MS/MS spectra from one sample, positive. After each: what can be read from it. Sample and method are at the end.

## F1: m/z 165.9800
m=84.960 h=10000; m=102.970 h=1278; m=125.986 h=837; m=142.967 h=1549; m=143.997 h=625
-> Reads as inorganic or metal-containing ion. RT 1.9 min.

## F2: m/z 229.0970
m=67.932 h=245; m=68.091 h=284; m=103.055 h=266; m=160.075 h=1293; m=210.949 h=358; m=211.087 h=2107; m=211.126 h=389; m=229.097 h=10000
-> Ion C13H13N2O2+, likely [M+H]+ of C13H12N2O2; structure open. RT 2.0 min.
Annotated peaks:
- 103.055: C8H7+
- 160.075: C10H10NO+ (loss of C3H3NO)
- 211.087: C13H11N2O+ (loss of H2O)
- 229.097: C13H13N2O2+ precursor

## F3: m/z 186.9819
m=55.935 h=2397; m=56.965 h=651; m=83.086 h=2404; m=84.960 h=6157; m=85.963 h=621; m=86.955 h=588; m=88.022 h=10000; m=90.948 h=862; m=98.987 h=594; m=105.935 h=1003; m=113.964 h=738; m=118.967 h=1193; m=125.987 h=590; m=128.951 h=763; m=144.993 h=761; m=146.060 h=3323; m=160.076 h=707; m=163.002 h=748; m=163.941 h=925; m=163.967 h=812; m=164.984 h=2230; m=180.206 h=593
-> Reads as inorganic or metal-containing ion. RT 2.0 min.

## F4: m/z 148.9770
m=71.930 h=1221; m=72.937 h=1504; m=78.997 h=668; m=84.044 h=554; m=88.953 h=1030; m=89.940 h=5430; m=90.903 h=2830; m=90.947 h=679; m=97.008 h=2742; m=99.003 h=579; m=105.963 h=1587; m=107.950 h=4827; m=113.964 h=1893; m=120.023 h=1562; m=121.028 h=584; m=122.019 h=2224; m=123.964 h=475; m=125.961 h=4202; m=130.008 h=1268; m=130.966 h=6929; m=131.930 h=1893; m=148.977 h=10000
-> Reads as inorganic or metal-containing ion. RT 2.0 min.

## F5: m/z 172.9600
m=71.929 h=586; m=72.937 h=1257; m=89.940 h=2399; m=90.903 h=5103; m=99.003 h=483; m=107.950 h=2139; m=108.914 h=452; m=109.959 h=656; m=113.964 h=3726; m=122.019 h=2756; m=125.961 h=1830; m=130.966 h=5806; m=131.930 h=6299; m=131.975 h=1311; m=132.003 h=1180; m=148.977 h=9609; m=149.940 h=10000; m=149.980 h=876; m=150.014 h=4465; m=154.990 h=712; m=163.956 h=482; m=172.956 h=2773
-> Reads as inorganic or metal-containing ion. RT 2.0 min.

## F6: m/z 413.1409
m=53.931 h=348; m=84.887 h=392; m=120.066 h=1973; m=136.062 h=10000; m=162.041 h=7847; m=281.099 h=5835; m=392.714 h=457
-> [M+H]+ of C15H20N6O8, probably N6-Threonylcarbamoyladenosine, CC(O)C(NC(=O)Nc1ncnc2c1ncn2C1OC(CO)C(O)C1O)C(=O)O. Likely class: Purine nucleosides. RT 2.0 min.
Possible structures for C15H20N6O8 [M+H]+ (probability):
- 0.76 N6-Threonylcarbamoyladenosine, CC(O)C(NC(=O)Nc1ncnc2c1ncn2C1OC(CO)C(O)C1O)C(=O)O
- 0.24 other
Annotated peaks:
- 120.066: C4H10NO3+ (*NC(C(=O)O)C(C)O)
- 136.062: C5H6N5+ protonated adenine
- 162.041: C6H4N5O+
- 281.099: C10H13N6O4+ (*n1cnc2c(NC(=O)NC(C(=O)O)C(C)O)ncnc21)

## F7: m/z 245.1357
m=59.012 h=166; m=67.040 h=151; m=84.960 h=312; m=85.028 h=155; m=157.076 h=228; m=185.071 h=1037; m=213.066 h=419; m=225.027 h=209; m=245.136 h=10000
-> The ion is C10H22NaO5+. Another ion of the same compound would help confirm this. RT 2.0 min.

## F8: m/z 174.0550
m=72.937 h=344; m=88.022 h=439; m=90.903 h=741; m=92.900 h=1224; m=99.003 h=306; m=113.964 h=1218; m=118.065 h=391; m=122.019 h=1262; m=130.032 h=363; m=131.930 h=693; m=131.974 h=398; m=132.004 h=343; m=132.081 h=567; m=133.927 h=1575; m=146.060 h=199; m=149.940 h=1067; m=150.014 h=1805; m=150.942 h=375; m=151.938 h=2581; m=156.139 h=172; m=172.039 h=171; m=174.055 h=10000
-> Best ion formula, uncertain: C10H8NO2+. This spectrum alone may not be enough to confirm it. RT 2.0 min.

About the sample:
Source: Mus musculus
MS platform: Q Exactive
Strain: C57BL/6N
Material: serum
Extract: methanol-water (4:1)
Treatment: sleep deprivation
Method: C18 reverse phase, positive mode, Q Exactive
Project: ONR Primary - plasma
